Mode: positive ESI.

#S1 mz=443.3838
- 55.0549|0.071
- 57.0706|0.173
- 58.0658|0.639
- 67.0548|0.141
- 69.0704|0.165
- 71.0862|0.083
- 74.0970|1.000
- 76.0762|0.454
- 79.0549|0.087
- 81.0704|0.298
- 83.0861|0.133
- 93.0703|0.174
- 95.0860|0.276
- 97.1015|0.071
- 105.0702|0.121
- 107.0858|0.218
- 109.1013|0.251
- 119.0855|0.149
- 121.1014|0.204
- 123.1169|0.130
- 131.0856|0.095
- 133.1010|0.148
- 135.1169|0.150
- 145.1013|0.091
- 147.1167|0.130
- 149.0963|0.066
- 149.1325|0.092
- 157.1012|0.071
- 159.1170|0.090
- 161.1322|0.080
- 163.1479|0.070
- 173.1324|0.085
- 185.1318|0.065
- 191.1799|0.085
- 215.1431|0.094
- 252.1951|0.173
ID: Fragments with one fitting formula: 163.1479 C12H19+, 149.1325 C11H17+, 119.0855 C9H11+, 109.1013 C8H13+, 107.0858 C8H11+, 105.0702 C8H9+, 97.1015 C7H13+, 95.0860 C7H11+, 93.0703 C7H9+, 83.0861 C6H11+, 81.0704 C6H9+, 76.0762 C3H10NO+. Eluted at 8.5 min.

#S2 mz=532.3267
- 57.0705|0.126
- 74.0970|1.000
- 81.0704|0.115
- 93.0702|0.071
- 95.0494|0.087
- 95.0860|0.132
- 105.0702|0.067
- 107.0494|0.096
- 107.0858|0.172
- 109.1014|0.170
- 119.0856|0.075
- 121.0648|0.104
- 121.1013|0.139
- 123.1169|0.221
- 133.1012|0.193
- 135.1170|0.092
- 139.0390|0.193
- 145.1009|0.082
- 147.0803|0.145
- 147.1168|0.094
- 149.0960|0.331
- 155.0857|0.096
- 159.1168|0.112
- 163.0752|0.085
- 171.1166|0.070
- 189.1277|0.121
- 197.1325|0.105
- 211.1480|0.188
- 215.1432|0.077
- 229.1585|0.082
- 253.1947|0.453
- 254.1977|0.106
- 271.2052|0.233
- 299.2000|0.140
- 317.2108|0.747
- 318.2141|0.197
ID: Tentative composition C30H46NO7+. Eluted at 8.4 min.
Peaks: 57.0705 = C4H9+; 74.0970 = C4H12N+; 81.0704 = C6H9+; 93.0702 = C7H9+; 95.0494 = C6H7O+; 95.0860 = C7H11+; 105.0702 = C8H9+; 107.0494 = C7H7O+; 107.0858 = C8H11+; 109.1014 = C8H13+; 119.0856 = C9H11+; 121.0648 = C8H9O+; 139.0390 = C7H7O3+; 147.0803 = C10H11O+; 155.0857 = C12H11+; 163.0752 = C10H11O2+; 189.1277 = C13H17O+; 197.1325 = C15H17+; 211.1480 = C16H19+; 215.1432 = C15H19O+; 229.1585 = C16H21O+; 253.1947 = C19H25+; 271.2052 = C19H27O+; 299.2000 = C20H27O2+; 317.2108 = C20H29O3+

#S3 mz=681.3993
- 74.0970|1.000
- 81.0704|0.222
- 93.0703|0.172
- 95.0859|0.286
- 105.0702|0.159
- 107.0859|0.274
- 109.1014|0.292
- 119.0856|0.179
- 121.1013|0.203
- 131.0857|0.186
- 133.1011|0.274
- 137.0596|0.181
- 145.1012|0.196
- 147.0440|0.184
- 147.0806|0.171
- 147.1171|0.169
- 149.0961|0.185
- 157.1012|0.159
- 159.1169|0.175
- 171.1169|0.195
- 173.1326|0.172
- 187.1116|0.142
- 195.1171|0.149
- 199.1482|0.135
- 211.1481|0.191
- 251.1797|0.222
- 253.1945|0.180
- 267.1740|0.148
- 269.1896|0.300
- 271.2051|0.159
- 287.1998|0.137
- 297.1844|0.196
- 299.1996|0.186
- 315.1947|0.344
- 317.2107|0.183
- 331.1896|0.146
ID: Fragments with one fitting formula: 119.0856 C9H11+, 109.1014 C8H13+, 107.0859 C8H11+, 105.0702 C8H9+, 95.0859 C7H11+, 93.0703 C7H9+, 81.0704 C6H9+. Eluted at 8.3 min.

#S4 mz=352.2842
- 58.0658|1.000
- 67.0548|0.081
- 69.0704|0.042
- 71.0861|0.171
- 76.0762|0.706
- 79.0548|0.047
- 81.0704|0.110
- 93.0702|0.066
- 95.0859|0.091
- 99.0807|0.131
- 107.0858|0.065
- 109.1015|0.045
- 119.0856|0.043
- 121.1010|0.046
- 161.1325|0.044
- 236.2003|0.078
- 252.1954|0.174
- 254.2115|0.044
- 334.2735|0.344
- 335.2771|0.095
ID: A weak lead: FA 18:3;O amide of isopropanolamine, C21H37NO3, [M+H]+. Eluted at 8.5 min.
Peaks: 58.0658 = C3H8N+; 67.0548 = C5H7+; 69.0704 = C5H9+; 71.0861 = C5H11+; 76.0762 = C3H10NO+; 79.0548 = C6H7+; 81.0704 = C6H9+; 93.0702 = C7H9+; 95.0859 = C7H11+; 99.0807 = C6H11O+; 107.0858 = C8H11+; 109.1015 = C8H13+; 119.0856 = C9H11+; 161.1325 = C12H17+; 236.2003 = C15H26NO+; 252.1954 = C15H26NO2+; 254.2115 = C15H28NO2+ (loss of C6H10O)

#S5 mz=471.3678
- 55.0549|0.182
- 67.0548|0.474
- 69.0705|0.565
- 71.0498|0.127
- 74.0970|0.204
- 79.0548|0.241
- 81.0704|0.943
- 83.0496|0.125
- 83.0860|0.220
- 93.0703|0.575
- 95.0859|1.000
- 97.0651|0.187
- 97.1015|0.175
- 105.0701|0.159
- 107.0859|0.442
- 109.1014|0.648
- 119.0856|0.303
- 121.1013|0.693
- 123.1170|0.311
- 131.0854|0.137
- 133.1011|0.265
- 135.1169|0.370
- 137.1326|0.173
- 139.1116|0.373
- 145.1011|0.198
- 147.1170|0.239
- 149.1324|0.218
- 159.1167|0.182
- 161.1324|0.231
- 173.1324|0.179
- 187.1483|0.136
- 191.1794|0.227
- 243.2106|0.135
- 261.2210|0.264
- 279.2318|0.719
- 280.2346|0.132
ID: Ion C27H51O6+, likely [M+H]+ of C27H50O6; structure open. Eluted at 8.4 min.
Peaks: 55.0549 = C4H7+; 67.0548 = C5H7+; 69.0705 = C5H9+; 71.0498 = C4H7O+; 79.0548 = C6H7+; 81.0704 = C6H9+; 83.0496 = C5H7O+; 83.0860 = C6H11+; 93.0703 = C7H9+; 95.0859 = C7H11+; 97.0651 = C6H9O+; 97.1015 = C7H13+; 105.0701 = C8H9+; 107.0859 = C8H11+; 109.1014 = C8H13+; 119.0856 = C9H11+; 137.1326 = C10H17+; 139.1116 = C9H15O+; 149.1324 = C11H17+; 161.1324 = C12H17+; 187.1483 = C14H19+; 191.1794 = C14H23+; 243.2106 = C18H27+; 279.2318 = C18H31O2+

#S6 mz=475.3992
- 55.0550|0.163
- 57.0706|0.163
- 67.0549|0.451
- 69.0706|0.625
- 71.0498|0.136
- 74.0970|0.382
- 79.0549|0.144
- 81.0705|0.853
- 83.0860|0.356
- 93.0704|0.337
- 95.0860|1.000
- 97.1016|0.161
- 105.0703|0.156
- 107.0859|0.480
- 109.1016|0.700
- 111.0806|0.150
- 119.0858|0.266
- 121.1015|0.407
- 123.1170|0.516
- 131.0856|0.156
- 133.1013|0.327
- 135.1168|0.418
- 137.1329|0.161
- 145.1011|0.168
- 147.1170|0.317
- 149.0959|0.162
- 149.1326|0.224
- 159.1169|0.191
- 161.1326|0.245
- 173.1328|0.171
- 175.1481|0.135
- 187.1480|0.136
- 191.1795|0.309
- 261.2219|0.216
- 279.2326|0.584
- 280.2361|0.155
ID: Fragments with one fitting formula: 161.1326 C12H17+, 149.1326 C11H17+, 137.1329 C10H17+, 119.0858 C9H11+, 111.0806 C7H11O+, 109.1016 C8H13+, 107.0859 C8H11+, 105.0703 C8H9+, 97.1016 C7H13+, 95.0860 C7H11+, 93.0704 C7H9+, 83.0860 C6H11+, 74.0970 C4H12N+. Eluted at 8.5 min.

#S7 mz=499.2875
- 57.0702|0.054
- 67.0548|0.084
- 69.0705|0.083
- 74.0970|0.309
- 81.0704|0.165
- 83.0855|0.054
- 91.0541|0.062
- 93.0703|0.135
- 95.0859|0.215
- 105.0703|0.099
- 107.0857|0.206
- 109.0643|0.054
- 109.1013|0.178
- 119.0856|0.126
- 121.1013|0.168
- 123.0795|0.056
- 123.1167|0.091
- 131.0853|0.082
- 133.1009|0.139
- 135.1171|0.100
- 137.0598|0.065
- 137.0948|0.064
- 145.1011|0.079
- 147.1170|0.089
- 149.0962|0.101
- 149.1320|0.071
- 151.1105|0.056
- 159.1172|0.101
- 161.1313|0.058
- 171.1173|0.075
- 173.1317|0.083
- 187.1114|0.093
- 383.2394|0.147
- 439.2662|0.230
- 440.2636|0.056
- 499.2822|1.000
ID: Precursor loses C2H4O2 to 439.2662. Fragments with one fitting formula: 137.0598 C8H9O2+, 119.0856 C9H11+, 109.1013 C8H13+, 107.0857 C8H11+, 105.0703 C8H9+, 95.0859 C7H11+, 93.0703 C7H9+, 91.0541 C7H7+, 83.0855 C6H11+, 81.0704 C6H9+, 74.0970 C4H12N+, 57.0702 C4H9+. Commonly read as 91.0541 (benzyl or tropylium), though other structures fit. Eluted at 8.2 min.

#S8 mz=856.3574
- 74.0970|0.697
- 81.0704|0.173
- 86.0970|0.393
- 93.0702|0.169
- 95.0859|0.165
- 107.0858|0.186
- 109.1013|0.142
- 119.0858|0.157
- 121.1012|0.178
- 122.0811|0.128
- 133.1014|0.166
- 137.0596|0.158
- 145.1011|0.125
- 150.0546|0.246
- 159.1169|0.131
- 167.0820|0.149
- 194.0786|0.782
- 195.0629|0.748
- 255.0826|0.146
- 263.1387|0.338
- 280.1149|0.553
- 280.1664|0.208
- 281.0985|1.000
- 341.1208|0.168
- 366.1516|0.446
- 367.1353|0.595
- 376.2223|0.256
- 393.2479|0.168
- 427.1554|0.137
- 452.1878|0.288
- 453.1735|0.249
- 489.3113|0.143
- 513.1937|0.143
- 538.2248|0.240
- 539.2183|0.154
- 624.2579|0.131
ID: Fragments with one fitting formula: 167.0820 C8H11N2O2+, 122.0811 C4H12NO3+, 119.0858 C9H11+, 109.1013 C8H13+, 107.0858 C8H11+, 95.0859 C7H11+, 93.0702 C7H9+, 86.0970 C5H12N+, 81.0704 C6H9+, 74.0970 C4H12N+. Commonly read as 86.0970 (leucine or isoleucine immonium), though other structures fit. Eluted at 8.5 min.

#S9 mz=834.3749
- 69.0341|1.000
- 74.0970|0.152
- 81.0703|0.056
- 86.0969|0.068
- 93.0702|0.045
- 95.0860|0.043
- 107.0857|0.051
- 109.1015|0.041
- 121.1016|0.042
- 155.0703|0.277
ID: Fragments with one fitting formula: 155.0703 C8H11O3+, 107.0857 C8H11+, 86.0969 C5H12N+, 81.0703 C6H9+. Eluted at 8.5 min.

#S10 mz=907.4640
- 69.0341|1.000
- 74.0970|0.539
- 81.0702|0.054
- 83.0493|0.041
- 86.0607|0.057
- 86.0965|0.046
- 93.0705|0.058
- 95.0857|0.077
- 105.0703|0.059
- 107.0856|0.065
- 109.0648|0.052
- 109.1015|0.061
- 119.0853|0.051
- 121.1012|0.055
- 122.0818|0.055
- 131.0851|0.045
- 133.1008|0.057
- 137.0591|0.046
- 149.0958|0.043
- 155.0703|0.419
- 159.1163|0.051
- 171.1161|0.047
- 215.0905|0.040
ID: Fragments with one fitting formula: 155.0703 C8H11O3+, 122.0818 C4H12NO3+, 119.0853 C9H11+, 109.1015 C8H13+, 109.0648 C7H9O+, 107.0856 C8H11+, 105.0703 C8H9+, 95.0857 C7H11+, 93.0705 C7H9+, 81.0702 C6H9+, 74.0970 C4H12N+. Eluted at 8.5 min.

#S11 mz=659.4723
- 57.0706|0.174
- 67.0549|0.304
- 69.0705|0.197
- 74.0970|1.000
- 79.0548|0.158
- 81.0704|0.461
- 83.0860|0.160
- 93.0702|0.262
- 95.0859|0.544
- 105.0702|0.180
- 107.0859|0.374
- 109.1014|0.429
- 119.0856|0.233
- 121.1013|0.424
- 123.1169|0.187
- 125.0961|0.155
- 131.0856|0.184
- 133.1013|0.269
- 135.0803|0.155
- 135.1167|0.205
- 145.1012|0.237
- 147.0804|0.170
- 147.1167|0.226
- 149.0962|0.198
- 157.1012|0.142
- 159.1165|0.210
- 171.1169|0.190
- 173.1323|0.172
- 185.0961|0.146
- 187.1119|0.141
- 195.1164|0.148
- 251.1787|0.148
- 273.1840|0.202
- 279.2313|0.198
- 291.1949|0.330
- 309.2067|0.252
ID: Fragments with one fitting formula: 147.0804 C10H11O+, 135.0803 C9H11O+, 125.0961 C8H13O+, 119.0856 C9H11+, 109.1014 C8H13+, 107.0859 C8H11+, 105.0702 C8H9+, 95.0859 C7H11+, 93.0702 C7H9+, 83.0860 C6H11+, 81.0704 C6H9+. Eluted at 8.5 min.

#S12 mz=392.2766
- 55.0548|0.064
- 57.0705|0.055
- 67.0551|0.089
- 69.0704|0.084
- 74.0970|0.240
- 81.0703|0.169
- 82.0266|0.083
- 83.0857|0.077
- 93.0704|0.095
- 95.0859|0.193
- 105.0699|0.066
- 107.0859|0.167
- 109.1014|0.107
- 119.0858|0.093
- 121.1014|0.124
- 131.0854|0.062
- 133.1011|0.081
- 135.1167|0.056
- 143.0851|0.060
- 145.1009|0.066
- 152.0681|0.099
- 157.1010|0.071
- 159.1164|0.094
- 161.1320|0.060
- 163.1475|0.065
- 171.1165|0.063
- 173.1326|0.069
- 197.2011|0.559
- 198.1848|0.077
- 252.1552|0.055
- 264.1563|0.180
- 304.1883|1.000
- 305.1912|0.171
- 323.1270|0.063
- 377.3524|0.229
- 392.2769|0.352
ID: Fragments with one fitting formula: 119.0858 C9H11+, 109.1014 C8H13+, 107.0859 C8H11+, 105.0699 C8H9+, 95.0859 C7H11+, 93.0704 C7H9+, 83.0857 C6H11+, 81.0703 C6H9+, 69.0704 C5H9+. Eluted at 8.5 min.

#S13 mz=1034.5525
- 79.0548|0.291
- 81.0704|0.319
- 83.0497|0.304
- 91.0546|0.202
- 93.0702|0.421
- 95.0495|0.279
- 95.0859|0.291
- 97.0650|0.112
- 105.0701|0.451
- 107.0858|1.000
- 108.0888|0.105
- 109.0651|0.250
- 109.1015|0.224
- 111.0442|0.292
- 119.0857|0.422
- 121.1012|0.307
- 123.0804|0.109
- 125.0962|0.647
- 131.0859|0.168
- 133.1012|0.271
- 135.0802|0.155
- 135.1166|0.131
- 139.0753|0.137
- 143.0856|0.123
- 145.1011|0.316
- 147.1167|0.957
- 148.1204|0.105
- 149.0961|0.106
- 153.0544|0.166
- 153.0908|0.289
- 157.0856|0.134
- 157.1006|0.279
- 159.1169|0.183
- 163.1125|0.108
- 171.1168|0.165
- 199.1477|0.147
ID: Ion C50H84NO21+, likely [M+NH4]+ of C50H80O21; structure open. Eluted at 8.3 min.
Peaks: 79.0548 = C6H7+; 81.0704 = C6H9+; 83.0497 = C5H7O+; 91.0546 = C7H7+; 93.0702 = C7H9+; 95.0495 = C6H7O+; 95.0859 = C7H11+; 97.0650 = C6H9O+; 105.0701 = C8H9+; 107.0858 = C8H11+; 109.0651 = C7H9O+; 109.1015 = C8H13+; 111.0442 = C6H7O2+; 119.0857 = C9H11+; 123.0804 = C8H11O+; 125.0962 = C8H13O+; 135.0802 = C9H11O+; 139.0753 = C8H11O2+; 143.0856 = C11H11+; 153.0544 = C8H9O3+; 153.0908 = C9H13O2+; 163.1125 = C11H15O+; 199.1477 = C15H19+

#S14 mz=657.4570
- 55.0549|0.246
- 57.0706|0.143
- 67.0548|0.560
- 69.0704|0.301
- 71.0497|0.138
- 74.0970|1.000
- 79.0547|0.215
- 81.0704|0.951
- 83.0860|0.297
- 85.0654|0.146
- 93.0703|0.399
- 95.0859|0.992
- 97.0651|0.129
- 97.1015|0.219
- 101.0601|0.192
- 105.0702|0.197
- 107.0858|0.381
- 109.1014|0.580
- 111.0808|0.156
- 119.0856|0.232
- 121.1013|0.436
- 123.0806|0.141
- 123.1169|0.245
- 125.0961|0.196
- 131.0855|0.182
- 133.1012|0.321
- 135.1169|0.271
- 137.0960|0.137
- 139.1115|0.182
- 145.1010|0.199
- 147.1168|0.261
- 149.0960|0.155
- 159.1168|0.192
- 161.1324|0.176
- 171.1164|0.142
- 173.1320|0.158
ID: Fragments with one fitting formula: 161.1324 C12H17+, 139.1115 C9H15O+, 137.0960 C9H13O+, 125.0961 C8H13O+, 123.0806 C8H11O+, 119.0856 C9H11+, 111.0808 C7H11O+, 109.1014 C8H13+, 107.0858 C8H11+, 105.0702 C8H9+, 101.0601 C5H9O2+, 97.1015 C7H13+, 97.0651 C6H9O+, 95.0859 C7H11+, 93.0703 C7H9+, 85.0654 C5H9O+, 83.0860 C6H11+, 81.0704 C6H9+, 79.0547 C6H7+, 74.0970 C4H12N+, 71.0497 C4H7O+. Eluted at 8.3 min.

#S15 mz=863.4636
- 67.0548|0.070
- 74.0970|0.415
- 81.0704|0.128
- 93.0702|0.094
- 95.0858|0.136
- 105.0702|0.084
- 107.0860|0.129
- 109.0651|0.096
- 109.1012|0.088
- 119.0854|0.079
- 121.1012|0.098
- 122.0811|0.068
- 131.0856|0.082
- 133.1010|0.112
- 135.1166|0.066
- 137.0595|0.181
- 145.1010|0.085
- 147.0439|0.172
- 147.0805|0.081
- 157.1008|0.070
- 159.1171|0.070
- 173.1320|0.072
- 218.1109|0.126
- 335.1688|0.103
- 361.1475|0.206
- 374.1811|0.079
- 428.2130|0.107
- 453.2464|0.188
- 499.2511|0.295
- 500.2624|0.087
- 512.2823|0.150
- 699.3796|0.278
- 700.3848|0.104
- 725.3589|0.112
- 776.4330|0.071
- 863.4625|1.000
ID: Fragments with one fitting formula: 122.0811 C4H12NO3+, 119.0854 C9H11+, 109.1012 C8H13+, 109.0651 C7H9O+, 107.0860 C8H11+, 105.0702 C8H9+, 95.0858 C7H11+, 93.0702 C7H9+, 81.0704 C6H9+, 74.0970 C4H12N+, 67.0548 C5H7+. Eluted at 8.3 min.

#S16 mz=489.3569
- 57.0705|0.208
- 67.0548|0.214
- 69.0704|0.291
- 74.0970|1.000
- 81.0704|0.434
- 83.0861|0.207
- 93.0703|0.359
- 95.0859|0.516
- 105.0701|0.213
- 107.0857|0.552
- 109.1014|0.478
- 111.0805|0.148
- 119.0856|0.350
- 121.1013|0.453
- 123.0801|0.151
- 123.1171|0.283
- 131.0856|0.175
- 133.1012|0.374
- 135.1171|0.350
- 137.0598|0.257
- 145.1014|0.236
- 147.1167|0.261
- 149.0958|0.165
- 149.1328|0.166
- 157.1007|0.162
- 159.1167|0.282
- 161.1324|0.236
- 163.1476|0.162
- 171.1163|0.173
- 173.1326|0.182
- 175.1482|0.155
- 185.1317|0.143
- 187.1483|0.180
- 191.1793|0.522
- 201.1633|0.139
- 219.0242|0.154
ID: The ion is C30H49O5+. Likely class: Prenol lipids. Eluted at 8.3 min.
Peaks: 57.0705 = C4H9+; 67.0548 = C5H7+; 69.0704 = C5H9+; 81.0704 = C6H9+; 83.0861 = C6H11+; 93.0703 = C7H9+; 95.0859 = C7H11+; 105.0701 = C8H9+; 107.0857 = C8H11+; 109.1014 = C8H13+; 111.0805 = C7H11O+; 119.0856 = C9H11+; 123.0801 = C8H11O+; 137.0598 = C8H9O2+; 149.1328 = C11H17+; 161.1324 = C12H17+; 163.1476 = C12H19+; 175.1482 = C13H19+; 187.1483 = C14H19+; 191.1793 = C14H23+; 201.1633 = C15H21+

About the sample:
Source given for the study: environmental samples
MS platform: Q Exactive HF
Preparation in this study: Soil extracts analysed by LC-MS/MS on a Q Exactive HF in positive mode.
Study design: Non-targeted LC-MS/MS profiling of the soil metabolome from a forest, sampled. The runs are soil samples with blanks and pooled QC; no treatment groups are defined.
Material: forest soil
Method: positive mode LC-MS/MS, Q Exactive HF
Setting: forest
Dataset: Tuebingen Forest Soil Meta-Metabolome
Tags: Soil, Meta-Metabolome
